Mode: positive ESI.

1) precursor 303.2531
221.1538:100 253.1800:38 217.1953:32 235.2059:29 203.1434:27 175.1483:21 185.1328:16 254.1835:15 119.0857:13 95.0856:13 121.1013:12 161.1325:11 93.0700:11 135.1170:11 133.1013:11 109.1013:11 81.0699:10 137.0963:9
C17H35O4+; most likely C17H34O4 as [M+H]+. No structure assigned. Some main peaks are unassigned, so the spectrum may be mixed. RT = 1131 s

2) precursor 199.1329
149.1326:100 69.0700:92[C5H9+] 111.1169:76[C8H15+] 83.0856:65[C6H11+] 167.1069:56[C10H15O2+] 111.0441:55[C6H7O2+] 167.1432:54 121.1013:50[C9H13+] 107.0856:42[C8H11+] 139.1119:35[C9H15O+] 97.1013:33[C7H13+] 93.0700:31[C7H9+] 95.0856:29[C7H11+] 81.0700:27[C6H9+] 111.0806:26[C7H11O+] 163.1482:23 97.0649:22[C6H9O+] 55.0546:19[C4H7+]
The ion is C11H19O3+. RT = 1133 s

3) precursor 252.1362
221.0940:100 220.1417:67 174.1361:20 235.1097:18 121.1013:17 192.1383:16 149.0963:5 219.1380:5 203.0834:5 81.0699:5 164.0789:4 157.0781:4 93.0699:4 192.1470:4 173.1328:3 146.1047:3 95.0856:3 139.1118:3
Neutral losses: NH3 to 235.1097, CH5N to 221.0940. Small ions: 149.0963 C10H13O+, 121.1013 C9H13+. RT = 1133 s

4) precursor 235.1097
221.0941:100[C10H18ClO3+] 121.1013:65[C9H13+] 93.0700:19[C7H9+] 81.0700:17[C6H9+] 149.0963:12[C10H13O+] 95.0857:10[C7H11+] 157.0780:10[C9H14Cl+] 139.1120:9[C9H15O+] 107.0856:8[C8H11+] 175.1121:6 203.1068:6 203.0836:5[C10H16ClO2+] 115.0310:5[C6H8Cl+] 133.1012:4[C10H13+] 217.1954:4 204.1310:4 83.0856:4[C6H11+] 179.1063:4
Best ion formula, uncertain: C11H20ClO3+. RT = 1134 s.
Structure candidates for C11H19ClO3 [M+H]+, most likely first: methyl 10-chloro-9-oxodecanoate, COC(=O)CCCCCCCC(=O)CCl, p=6%; methyl 10-chloro-10-oxodecanoate, COC(=O)CCCCCCCCC(=O)Cl, p=6%; none of these, p=88%

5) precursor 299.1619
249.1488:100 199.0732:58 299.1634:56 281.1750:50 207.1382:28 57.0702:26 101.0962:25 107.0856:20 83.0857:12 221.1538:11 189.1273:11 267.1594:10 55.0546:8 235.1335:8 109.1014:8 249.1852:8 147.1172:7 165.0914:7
The ion is C12H28O6P+. A better scan would help confirm this. RT = 1134 s

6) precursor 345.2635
277.2166:100[C18H29O2+] 309.2426:75[C19H33O3+] 295.2270:59[C18H31O3+] 139.1120:53[C9H15O+] 121.1013:50[C9H13+] 113.0962:42[C7H13O+] 217.1436:41[C11H21O4+] 183.1382:27[C11H19O2+] 95.0857:26[C7H11+] 165.1276:21[C11H17O+] 149.0962:20[C10H13O+] 147.1169:20[C11H15+] 99.0805:19[C6H11O+] 93.0701:19[C7H9+] 85.1013:18[C6H13+] 155.1067:17[C9H15O2+] 107.0855:17[C8H11+] 81.0700:16[C6H9+]
A weak lead: FA 18:1;O3 methyl ester, C19H36O5, [M+H]+. RT = 1134 s

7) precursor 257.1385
243.1594:100 161.1327:42[C12H17+] 179.1432:38[C12H19O+] 207.1383:28 133.1013:26[C10H13+] 189.1276:20 179.1070:19[C11H15O2+] 207.1019:13[C12H15O3+] 161.0962:12[C11H13O+] 171.1170:12 151.1119:12[C10H15O+] 225.1485:11 113.0235:11[C5H5O3+] 95.0856:9[C7H11+] 119.0857:9[C9H11+] 137.1327:8[C10H17+] 81.0699:8[C6H9+] 123.0806:8[C8H11O+]
The ion is C13H21O5+. This ion alone may not settle the call. RT = 1135 s

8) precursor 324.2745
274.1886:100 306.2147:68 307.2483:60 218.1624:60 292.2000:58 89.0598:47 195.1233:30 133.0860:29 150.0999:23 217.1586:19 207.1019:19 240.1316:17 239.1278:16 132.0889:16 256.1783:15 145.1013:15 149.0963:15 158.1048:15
C16H38NO5+; most likely C16H34O5 as [M+NH4]+. No structure assigned. Some main peaks are unassigned, so the spectrum may be mixed. RT = 1136 s

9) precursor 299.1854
249.1487:100[C15H21O3+] 199.0731:54 281.1753:52[C16H25O4+] 207.1382:38[C13H19O2+] 57.0702:22[C4H9+] 107.0856:20[C8H11+] 101.0962:19[C6H13O+] 299.1839:14[C16H27O5+ precursor] 189.1274:13[C13H17O+] 83.0856:12[C6H11+] 147.1171:11[C11H15+] 238.9706:10 267.1594:10[C15H23O4+] 133.1014:10[C10H13+] 165.0914:10[C10H13O2+] 221.1532:10[C14H21O2+] 93.0700:10[C7H9+] 171.1175:10[C13H15+]
C16H27O5+; most likely C16H26O5 as [M+H]+. No structure assigned. RT = 1136 s

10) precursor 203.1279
125.0962:100[C8H13O+] 135.1169:88 153.1275:74 97.1013:62[C7H13+] 203.1278:56[C10H19O4+ precursor] 69.0700:49[C5H9+] 107.0856:46[C8H11+] 83.0856:43[C6H11+] 189.1123:36[C9H17O4+] 111.0805:26[C7H11O+] 93.0700:24[C7H9+] 97.0649:23[C6H9O+] 95.0856:19[C7H11+] 135.0806:19[C9H11O+] 153.0911:17[C9H13O2+] 81.0700:16[C6H9+] 55.0545:13[C4H7+] 111.1169:13[C8H15+]
[M+H]+ of C10H18O4; a weak lead is COC(=O)CCCCCCCC(=O)O or something close to it. RT = 1137 s.
Structure candidates for C10H18O4 [M+H]+, most likely first: COC(=O)CCCCCCCC(=O)O, p=36%; Sebacic acid, O=C(O)CCCCCCCCC(=O)O, p=9%; none of these, p=55%

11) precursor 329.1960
98.9843:100 279.1594:46[C16H23O4+] 269.1303:39 269.1539:33 247.1336:28[C15H19O3+] 205.1225:27 219.1380:26[C14H19O2+] 311.1640:23 125.0962:22[C8H13O+] 159.1170:20[C12H15+] 174.9924:20 265.1800:19[C16H25O3+] 265.1437:18[C15H21O4+] 297.1487:18 95.0856:17[C7H11+] 107.0857:16[C8H11+] 229.1227:16[C15H17O2+] 109.0651:16[C7H9O+]
Best ion formula, uncertain: C17H29O6+. The call may need more than this one scan. RT = 1142 s

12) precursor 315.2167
209.1902:100[C14H25O+] 237.1852:70[C15H25O2+] 151.1483:59[C11H19+] 191.1795:53[C14H23+] 265.1799:49[C16H25O3+] 219.1747:49[C15H23O+] 283.1904:45[C16H27O4+] 251.1281:45 109.1014:42[C8H13+] 247.1695:37[C16H23O2+] 171.1017:34[C9H15O3+] 143.1069:32[C8H15O2+] 111.1169:26[C8H15+] 107.0856:25[C8H11+] 121.1013:24[C9H13+] 255.1387:23 283.1333:23 301.2016:23[C16H29O5+]
C17H31O5+; most likely C17H30O5 as [M+H]+. No structure assigned. RT = 1142 s

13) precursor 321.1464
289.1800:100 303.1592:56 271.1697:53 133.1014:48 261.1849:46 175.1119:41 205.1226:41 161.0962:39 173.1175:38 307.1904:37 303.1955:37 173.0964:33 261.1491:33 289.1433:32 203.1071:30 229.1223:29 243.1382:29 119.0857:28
Small ions: 173.1175 C9H17O3+, 133.1014 C10H13+, 119.0857 C9H11+. RT = 1143 s

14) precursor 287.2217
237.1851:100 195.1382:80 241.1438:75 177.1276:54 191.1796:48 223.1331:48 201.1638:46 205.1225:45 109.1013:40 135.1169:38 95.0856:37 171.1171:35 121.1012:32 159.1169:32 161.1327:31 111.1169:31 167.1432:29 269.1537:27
Small ions: 167.1432 C11H19O+, 111.1169 C8H15+, 109.1013 C8H13+, 95.0856 C7H11+. RT = 1143 s

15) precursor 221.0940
189.0912:100 121.1013:65[C9H13+] 221.0942:29[C11H18KO2+ precursor] 161.0730:27[C9H14K+] 161.0963:26 119.0857:21[C9H11+] 161.1326:20 133.1013:20[C10H13+] 175.1483:19 93.0700:17[C7H9+] 193.1589:14 95.0856:14[C7H11+] 189.0683:13[C10H14KO+] 147.1169:13[C11H15+] 107.0855:12[C8H11+] 203.1434:12 145.0650:12 69.0700:11[C5H9+]
C11H18KO2+; most likely C11H18O2 as [M+K]+. No structure assigned. This ion alone may not settle the call. RT = 1144 s

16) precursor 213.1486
163.1483:100 181.1225:66[C11H17O2+] 181.1589:64 135.1170:52[C10H15+] 121.1013:52[C9H13+] 83.0856:47[C6H11+] 107.0856:44[C8H11+] 97.1013:42[C7H13+] 81.0700:34[C6H9+] 95.0856:33[C7H11+] 69.0700:26[C5H9+] 93.0700:26[C7H9+] 111.0806:22[C7H11O+] 125.0963:21[C8H13O+] 163.1120:21[C11H15O+] 153.1277:20[C10H17O+] 109.1014:20[C8H13+] 97.0649:18[C6H9O+]
The ion is C12H21O3+. RT = 1145 s

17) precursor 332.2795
135.1169:100[C10H15+] 191.1796:71 153.1275:33[C10H17O+] 95.0856:32[C7H11+] 109.1013:25[C8H13+] 121.1012:20[C9H13+] 209.1905:19 107.0857:18[C8H11+] 149.1325:14[C11H17+] 251.1279:13 93.0700:10[C7H9+] 151.1482:9[C11H19+] 97.0648:8[C6H9O+] 125.0960:8[C8H13O+] 83.0855:7[C6H11+] 283.1905:6 119.0859:6[C9H11+] 237.1849:6[C15H25O2+]
C18H38NO4+; most likely C18H34O4 as [M+NH4]+. No structure assigned. RT = 1146 s

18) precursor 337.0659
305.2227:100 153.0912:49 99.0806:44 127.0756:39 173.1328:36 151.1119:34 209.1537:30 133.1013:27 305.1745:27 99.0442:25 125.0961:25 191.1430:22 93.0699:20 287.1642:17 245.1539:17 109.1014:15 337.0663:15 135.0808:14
Small ions: 135.0808 C9H11O+, 133.1013 C10H13+, 127.0756 C7H11O2+, 125.0961 C8H13O+, 109.1014 C8H13+, 99.0806 C6H11O+, 99.0442 C5H7O2+, 93.0699 C7H9+. RT = 1147 s

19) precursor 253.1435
253.1436:100[C14H21O4+ precursor] 133.1013:91[C10H13+] 161.0963:45[C11H13O+] 119.0857:42[C9H11+] 193.1226:40[C12H17O2+] 221.1539:36 221.1176:26[C13H17O3+] 141.0912:25[C8H13O2+] 207.1018:18[C12H15O3+] 175.1482:18[C13H19+] 193.1589:14 235.1695:14 197.1539:13[C12H21O2+] 239.1278:12[C13H19O4+] 179.1069:12[C11H15O2+] 189.0910:11[C12H13O2+] 115.0392:10[C5H7O3+] 161.1326:10[C12H17+]
C14H21O4+; most likely C14H20O4 as [M+H]+. No structure assigned. RT = 1147 s.
Structure candidates for C14H20O4 [M+H]+, most likely first: dimethyl adamantane-1,3-dicarboxylate, COC(=O)C12CC3CC(C1)CC(C(=O)OC)(C3)C2, p=14%; none of these, p=86%

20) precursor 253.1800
253.1800:100[C15H25O3+ precursor] 161.0962:94 221.1538:93[C14H21O2+] 133.1013:86[C10H13+] 119.0857:69[C9H11+] 193.1226:60[C12H17O2+] 221.1176:53 175.1484:39[C13H19+] 189.0912:38 239.1279:38 235.1694:36[C15H23O2+] 193.1588:32[C13H21O+] 147.0808:29 203.1431:28[C14H19O+] 147.1171:25[C11H15+] 179.1069:25[C11H15O2+] 175.1122:23[C12H15O+] 137.0963:22[C9H13O+]
The ion is C15H25O3+. RT = 1149 s

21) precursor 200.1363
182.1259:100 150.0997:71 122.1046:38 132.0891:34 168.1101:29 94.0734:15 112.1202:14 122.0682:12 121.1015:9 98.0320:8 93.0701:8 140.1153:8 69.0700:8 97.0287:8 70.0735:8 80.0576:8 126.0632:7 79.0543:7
The ion is C11H19O3+. The selected precursor is its M+1 isotope peak. RT = 1149 s

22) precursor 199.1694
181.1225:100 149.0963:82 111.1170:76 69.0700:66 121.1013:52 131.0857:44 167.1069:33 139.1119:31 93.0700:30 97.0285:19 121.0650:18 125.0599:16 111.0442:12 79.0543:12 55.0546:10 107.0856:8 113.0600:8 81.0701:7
C12H23O2+; most likely C12H22O2 as [M+H]+. No structure assigned. RT = 1150 s

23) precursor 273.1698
241.1439:100[C13H21O4+] 135.0806:63[C9H11O+] 145.1014:55[C11H13+] 131.0858:48[C10H11+] 223.1330:46[C13H19O3+] 119.0857:44[C9H11+] 111.0441:41[C6H7O2+] 167.1432:41[C11H19O+] 161.0962:41[C11H13O+] 255.1743:39 213.1276:39 195.1383:37[C12H19O2+] 159.1172:35[C12H15+] 241.0864:33 205.1227:33[C13H17O2+] 213.0909:33 245.1904:33 133.1014:32[C10H13+]
Best ion formula, uncertain: C14H25O5+. RT = 1151 s.
Structure candidates for C14H24O5 [M+H]+, most likely first: methyl 4-[5-(4-methoxy-4-oxobutyl)oxolan-2-yl]butanoate, COC(=O)CCCC1CCC(CCCC(=O)OC)O1, p=13%; dimethyl 4-oxododecanedioate, COC(=O)CCCCCCCC(=O)CCC(=O)OC, p=13%; dimethyl (E)-4-hydroxydodec-2-enedioate, COC(=O)C=CC(O)CCCCCCCC(=O)OC, p=9%; none of these, p=65%

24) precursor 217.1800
203.1280:100 125.0963:96 111.1170:80[C8H15+] 139.1119:80[C9H15O+] 97.1013:59[C7H13+] 69.0700:43[C5H9+] 171.1382:32[C10H19O2+] 107.0857:26[C8H11+] 153.0913:22 149.0964:20 121.1013:20[C9H13+] 135.0807:19 157.1226:16[C9H17O2+] 83.0856:16[C6H11+] 173.0811:15 55.0546:12[C4H7+] 167.1068:11 155.0703:10
C12H25O3+; most likely C12H24O3 as [M+H]+. No structure assigned. RT = 1152 s

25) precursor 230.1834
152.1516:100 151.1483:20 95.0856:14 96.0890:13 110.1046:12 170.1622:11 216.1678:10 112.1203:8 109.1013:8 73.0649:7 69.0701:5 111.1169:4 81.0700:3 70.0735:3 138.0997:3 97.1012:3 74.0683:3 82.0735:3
The ion is C13H25O3+. The selected precursor is its M+1 isotope peak. RT = 1152 s

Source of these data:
Source given for the study: environmental samples
Preparation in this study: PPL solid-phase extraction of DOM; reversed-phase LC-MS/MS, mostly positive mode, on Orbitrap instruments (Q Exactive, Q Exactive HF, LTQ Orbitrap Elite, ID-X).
Material: algae extract 45% in marine DOM
Extract: PPL solid-phase extraction
Method: laboratory 24
Data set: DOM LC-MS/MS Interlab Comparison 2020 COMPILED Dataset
